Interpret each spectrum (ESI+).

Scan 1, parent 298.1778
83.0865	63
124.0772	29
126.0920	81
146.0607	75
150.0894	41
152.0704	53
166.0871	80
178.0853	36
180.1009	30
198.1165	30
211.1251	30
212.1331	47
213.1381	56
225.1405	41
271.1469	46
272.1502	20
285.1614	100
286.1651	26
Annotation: Small ions: 152.0704 C8H10NO2+, 126.0920 C7H12NO+. Retention time: 250 s.

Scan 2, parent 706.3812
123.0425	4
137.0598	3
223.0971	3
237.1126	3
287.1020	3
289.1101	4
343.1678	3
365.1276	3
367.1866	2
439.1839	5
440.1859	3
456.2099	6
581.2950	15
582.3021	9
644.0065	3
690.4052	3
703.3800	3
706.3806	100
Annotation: Best ion formula, uncertain: C36H53N5NaO8+. This scan alone may not settle the call. Retention time: 263 s.
Annotated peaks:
- m/z 137.0598 C8H9O2+
- m/z 223.0971 C12H15O4+
- m/z 237.1126 C13H17O4+
- m/z 289.1101 C19H15NO2+•
- m/z 343.1678 C22H24NaO2+
- m/z 367.1866 C18H27N2O6+
- m/z 581.2950 C29H42N4NaO7+ (loss of C7H11NO)
- m/z 582.3021 C29H43N4NaO7+•
- m/z 706.3806 C36H53N5NaO8+ precursor

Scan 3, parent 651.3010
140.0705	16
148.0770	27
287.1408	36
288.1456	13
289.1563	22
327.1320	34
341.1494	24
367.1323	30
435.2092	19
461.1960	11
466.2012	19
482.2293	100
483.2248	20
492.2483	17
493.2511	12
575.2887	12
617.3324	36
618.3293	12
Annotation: Likely formula C34H42N4O9 ([M+H]+, ion C34H43N4O9+). Retention time: 248 s.
Annotated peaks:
- m/z 140.0705 C7H10NO2+
- m/z 327.1320 C15H21NO7+•
- m/z 341.1494 C19H21N2O4+
- m/z 435.2092 C17H31N4O9+
- m/z 461.1960 C28H29O6+ (loss of C6H14N4O3)
- m/z 482.2293 C26H32N3O6+ (loss of C8H11NO3)
- m/z 483.2248 C25H31N4O6+ (loss of C9H12O3)
- m/z 492.2483 C28H34N3O5+ (loss of C6H9NO4)
- m/z 493.2511 C32H33N2O3+ (loss of C2H10N2O6)

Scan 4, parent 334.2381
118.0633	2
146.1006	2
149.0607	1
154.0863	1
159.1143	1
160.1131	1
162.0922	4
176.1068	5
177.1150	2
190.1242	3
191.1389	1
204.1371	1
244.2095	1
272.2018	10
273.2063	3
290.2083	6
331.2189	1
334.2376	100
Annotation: The ion is C20H32NO3+. This scan alone may not settle the call. Retention time: 253 s.
Annotated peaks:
- m/z 149.0607 C9H9O2+ (loss of C11H23NO)
- m/z 154.0863 C8H12NO2+ (loss of C12H20O)
- m/z 160.1131 C11H14N+ (loss of C9H18O3)
- m/z 162.0922 C10H12NO+ (loss of C10H20O2)
- m/z 176.1068 C11H14NO+ (loss of C9H18O2)
- m/z 272.2018 C18H26NO+ (loss of C2H6O2)
- m/z 334.2376 C20H32NO3+ precursor

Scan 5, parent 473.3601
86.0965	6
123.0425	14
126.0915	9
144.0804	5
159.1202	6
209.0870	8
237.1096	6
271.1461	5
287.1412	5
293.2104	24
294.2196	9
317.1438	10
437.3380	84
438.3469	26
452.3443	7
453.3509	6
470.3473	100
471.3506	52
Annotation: Small ions: 126.0915 C7H12NO+, 86.0965 C5H12N+. Retention time: 264 s.

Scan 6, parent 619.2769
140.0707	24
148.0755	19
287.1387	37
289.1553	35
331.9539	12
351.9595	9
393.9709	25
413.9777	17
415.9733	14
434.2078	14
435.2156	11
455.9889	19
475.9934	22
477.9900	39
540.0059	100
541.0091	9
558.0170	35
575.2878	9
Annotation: The ion is C33H39N4O8+. This scan alone may not settle the call. Much of the strong signal is not assigned to this ion. Retention time: 261 s.

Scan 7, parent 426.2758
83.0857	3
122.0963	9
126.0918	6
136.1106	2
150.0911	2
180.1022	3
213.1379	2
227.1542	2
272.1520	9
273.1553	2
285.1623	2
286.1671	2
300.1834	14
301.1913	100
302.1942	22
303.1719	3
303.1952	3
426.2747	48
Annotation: Best ion formula, uncertain: C25H36N3O3+. Retention time: 263 s.
Annotated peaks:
- m/z 122.0963 C8H12N+
- m/z 126.0918 C7H12NO+
- m/z 300.1834 C18H24N2O2+•
- m/z 301.1913 C18H25N2O2+ (loss of C7H11NO)
- m/z 426.2747 C25H36N3O3+ precursor

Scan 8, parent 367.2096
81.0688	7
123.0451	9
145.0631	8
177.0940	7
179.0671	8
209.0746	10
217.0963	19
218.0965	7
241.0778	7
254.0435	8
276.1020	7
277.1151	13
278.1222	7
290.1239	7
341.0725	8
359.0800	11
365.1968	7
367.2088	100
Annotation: Best ion formula, uncertain: C18H32NaO6+. This scan alone may not settle the call. Retention time: 243 s.

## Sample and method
Source: Ceratotherium simum simum
Mass spectrometer: maXis
Study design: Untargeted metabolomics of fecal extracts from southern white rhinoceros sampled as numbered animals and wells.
Sample: method: C18 RP-UHPLC, positive mode, Bruker maXis Impact; material: feces; extract: methanol
Data set: SD Zoo - TheWilds - Maxis
